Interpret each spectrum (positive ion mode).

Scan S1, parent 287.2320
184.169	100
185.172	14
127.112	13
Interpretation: Likely carboxymethyl-dimethyl-[3-(octanoylamino)propyl]azanium, CCCCCCCC(=O)NCCC[N+](C)(C)CC(=O)[O-] (C15H30N2O3, [M+H]+). (p = 0.82). Eluted at 273 s.
Peak formulas, by exact mass: 184.169 C11H22NO+; 127.112 C8H15O+
Structure candidates for C15H30N2O3 [M+H]+, most likely first: carboxymethyl-dimethyl-[3-(octanoylamino)propyl]azanium, CCCCCCCC(=O)NCCC[N+](C)(C)CC(=O)[O-]: 82%; other: 18%

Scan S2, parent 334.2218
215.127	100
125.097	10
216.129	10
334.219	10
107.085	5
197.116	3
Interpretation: Ranked ion formulas (unconfirmed): C16H32NO6+, score 0.63. Assuming C16H32NO6+: main product ions: 215.127 C11H19O4+, 125.097 C8H13O+, 107.085 C8H11+. Eluted at 230 s.

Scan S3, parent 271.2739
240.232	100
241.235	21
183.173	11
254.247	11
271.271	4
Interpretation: [M+H]+ of C16H34N2O; a weak lead is N-[3-(methylamino)propyl]dodecanamide, CCCCCCCCCCCC(=O)NCCCNC or something close to it. (p = 0.65). Eluted at 376 s.
Peak formulas, by exact mass: 271.271 C16H35N2O+ precursor; 254.247 C16H32NO+ loss of NH3; 240.232 C15H30NO+ loss of CH5N; 183.173 C12H23O+ loss of C4H12N2
Structure candidates for C16H34N2O [M+H]+, most likely first: N-[3-(methylamino)propyl]dodecanamide, CCCCCCCCCCCC(=O)NCCCNC: 65%; other: 35%

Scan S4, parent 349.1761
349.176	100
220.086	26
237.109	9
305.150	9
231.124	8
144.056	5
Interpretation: Tentatively c1ccc(Nc2nc(Nc3ccccc3)nc(N3CCOCC3)n2)cc1 (C19H20N6O, [M+H]+). Likely class: Triazines. (p = 0.66). Eluted at 415 s.
Peak formulas, by exact mass: 349.176 C19H21N6O+ precursor; 305.150 C17H17N6+ loss of C2H4O; 231.124 C12H15N4O+; 220.086 C14H10N3+; 144.056 C8H6N3+
Structure candidates for C19H20N6O [M+H]+, most likely first: c1ccc(Nc2nc(Nc3ccccc3)nc(N3CCOCC3)n2)cc1: 66%; Nc1nc(N2CCOCC2)nc(N(c2ccccc2)c2ccccc2)n1: 3%; other: 31%

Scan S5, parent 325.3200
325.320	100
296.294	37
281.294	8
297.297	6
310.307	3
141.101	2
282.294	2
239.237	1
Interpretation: C20H41N2O+; most likely C20H40N2O as [M+H]+. No structure assigned. (p = 0.83). Eluted at 470 s.
Peak formulas, by exact mass: 325.320 C20H41N2O+ precursor; 296.294 C19H38NO+ loss of CH3N; 281.294 C18H37N2+ loss of C2H4O; 141.101 C7H13N2O+
Structure candidates for C20H40N2O [M+H]+, most likely first: 2-(2-pentadecyl-4,5-dihydroimidazol-1-yl)ethanol, CCCCCCCCCCCCCCCC1=NCCN1CCO: 44%; other: 56%

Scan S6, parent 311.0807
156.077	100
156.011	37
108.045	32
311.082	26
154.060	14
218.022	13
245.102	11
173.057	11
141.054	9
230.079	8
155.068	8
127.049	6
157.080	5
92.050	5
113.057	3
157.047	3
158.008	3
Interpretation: Likely Sulfadimethoxine, COc1cc(NS(=O)(=O)c2ccc(N)cc2)nc(OC)n1 (C12H14N4O4S, [M+H]+). Likely class: Benzene and substituted derivatives. (p = 0.78). Eluted at 290 s.
Peak formulas, by exact mass: 311.082 C12H15N4O4S+ precursor; 245.102 C12H13N4O2+ loss of H2O2S; 173.057 C6H9N2O4+; 156.077 C6H10N3O2+; 156.011 C6H6NO2S+; 154.060 C6H8N3O2+; 141.054 C7H9O3+; 127.049 C5H7N2O2+; 108.045 C6H6NO+; 92.050 C6H6N+
Structure candidates for C12H14N4O4S [M+H]+, most likely first: Sulfadimethoxine, COc1cc(NS(=O)(=O)c2ccc(N)cc2)nc(OC)n1: 78%; sulphamoprine, COc1cc(OC)nc(NS(=O)(=O)c2ccc(N)cc2)n1: 9%; Sulfadoxine, COc1ncnc(NS(=O)(=O)c2ccc(N)cc2)c1OC: 5%; other: 8%

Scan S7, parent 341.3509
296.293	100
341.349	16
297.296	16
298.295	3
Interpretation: Likely N-[3-(dimethylamino)propyl]hexadecanamide, CCCCCCCCCCCCCCCC(=O)NCCCN(C)C or a close isomer (C21H44N2O, [M+H]+). Likely class: Fatty Acyls. (p = 0.71). Eluted at 474 s.
Peak formulas, by exact mass: 341.349 C21H45N2O+ precursor; 296.293 C19H38NO+ loss of C2H7N
Structure candidates for C21H44N2O [M+H]+, most likely first: N-[3-(dimethylamino)propyl]hexadecanamide, CCCCCCCCCCCCCCCC(=O)NCCCN(C)C: 71%; other: 29%

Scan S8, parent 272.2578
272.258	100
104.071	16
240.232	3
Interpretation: C16H34NO2+; most likely C16H33NO2 as [M+H]+. No structure assigned. A better scan would help confirm this. (p = 0.72). Eluted at 394 s.
Peak formulas, by exact mass: 272.258 C16H34NO2+ precursor; 240.232 C15H30NO+ loss of CH4O; 104.071 C4H10NO2+
Structure candidates for C16H33NO2 [M+H]+, most likely first: 2-(Dodecyldimethylammonio)acetate, CCCCCCCCCCCC[N+](C)(C)CC(=O)[O-]: 35%; other: 65%

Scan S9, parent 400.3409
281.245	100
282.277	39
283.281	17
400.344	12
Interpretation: C23H46NO4+; most likely C23H46NO4 as [M]+. No structure assigned. (p = 0.89). Eluted at 462 s.
Peak formulas, by exact mass: 400.344 C23H46NO4+ precursor; 282.277 C18H36NO+; 281.245 C18H33O2+
Structure candidates for C23H46NO4 [M]+, most likely first: CCCCCCC=CCCCCCCCC(=O)OCC[N+](C)(CCO)CCO: 25%; 2-[(3S)-3-acetyloxyhexadecanoyl]oxyethyl-trimethylazanium, CCCCCCCCCCCCCC(CC(=O)OCC[N+](C)(C)C)OC(C)=O: 9%; other: 66%

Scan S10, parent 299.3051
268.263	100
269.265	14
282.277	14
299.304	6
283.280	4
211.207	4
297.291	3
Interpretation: [M+H]+ of C18H38N2O; a weak lead is N-[3-(methylamino)propyl]tetradecanamide, CCCCCCCCCCCCCC(=O)NCCCNC or something close to it. (p = 0.50). Eluted at 425 s.
Peak formulas, by exact mass: 299.304 C18H39N2O+ precursor; 282.277 C18H36NO+ loss of NH3; 268.263 C17H34NO+ loss of CH5N
Structure candidates for C18H38N2O [M+H]+, most likely first: N-[3-(methylamino)propyl]tetradecanamide, CCCCCCCCCCCCCC(=O)NCCCNC: 50%; other: 50%

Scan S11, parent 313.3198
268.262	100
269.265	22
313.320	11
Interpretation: Likely N-[3-(dimethylamino)propyl]tetradecanamide, CCCCCCCCCCCCCC(=O)NCCCN(C)C or a close isomer (C19H40N2O, [M+H]+). Likely class: Fatty Acyls. (p = 0.81). Eluted at 428 s.
Peak formulas, by exact mass: 313.320 C19H41N2O+ precursor; 268.262 C17H34NO+ loss of C2H7N
Structure candidates for C19H40N2O [M+H]+, most likely first: N-[3-(dimethylamino)propyl]tetradecanamide, CCCCCCCCCCCCCC(=O)NCCCN(C)C: 81%; other: 19%

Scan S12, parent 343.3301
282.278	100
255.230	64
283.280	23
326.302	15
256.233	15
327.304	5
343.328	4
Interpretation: C20H43N2O2+; most likely C20H42N2O2 as [M+H]+. No structure assigned. (p = 0.97). Eluted at 459 s.
Peak formulas, by exact mass: 343.328 C20H43N2O2+ precursor; 326.302 C20H40NO2+ loss of NH3; 282.278 C18H36NO+ loss of C2H7NO; 255.230 C16H31O2+ loss of C4H12N2
Structure candidates for C20H42N2O2 [M+H]+, most likely first: N-[2-(2-hydroxyethylamino)ethyl]hexadecanamide, CCCCCCCCCCCCCCCC(=O)NCCNCCO: 30%; CCCCCCCCCCCCCCCC(=O)N(CCN)CCO (in silico): 9%; other: 61%

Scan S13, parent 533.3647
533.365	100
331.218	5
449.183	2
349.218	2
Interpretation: The ion is C26H54NaO9+. Another ion of the same compound would help confirm this. Eluted at 468 s.

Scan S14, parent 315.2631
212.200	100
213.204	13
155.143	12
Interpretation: Tentatively 2-[3-(decanoylamino)propyl-dimethylazaniumyl]acetate, CCCCCCCCCC(=O)NCCC[N+](C)(C)CC(=O)[O-] (C17H34N2O3, [M+H]+). (p = 0.54). Eluted at 330 s.
Peak formulas, by exact mass: 212.200 C13H26NO+; 155.143 C10H19O+
Structure candidates for C17H34N2O3 [M+H]+, most likely first: 2-[3-(decanoylamino)propyl-dimethylazaniumyl]acetate, CCCCCCCCCC(=O)NCCC[N+](C)(C)CC(=O)[O-]: 54%; other: 46%

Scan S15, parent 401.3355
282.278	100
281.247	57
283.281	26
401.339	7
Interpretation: [M+H]+ of C22H44N2O4; a weak lead is CCCCCCCCCCCCCCCC(=O)NCCN(CCO)CC(=O)O or something close to it. Likely class: Carboxylic acids and derivatives. (p = 0.62). Eluted at 460 s.
Peak formulas, by exact mass: 401.339 C22H45N2O4+ precursor; 282.278 C18H36NO+; 281.247 C18H33O2+
Structure candidates for C22H44N2O4 [M+H]+, most likely first: CCCCCCCCCCCCCCCC(=O)NCCN(CCO)CC(=O)O: 62%; other: 38%

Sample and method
Organism listed for the study: Homo sapiens
MS platform: maXis
Health: no asthma
Material: child mattress dust
Project: Mattress Dust
Tags: asthma
Accession: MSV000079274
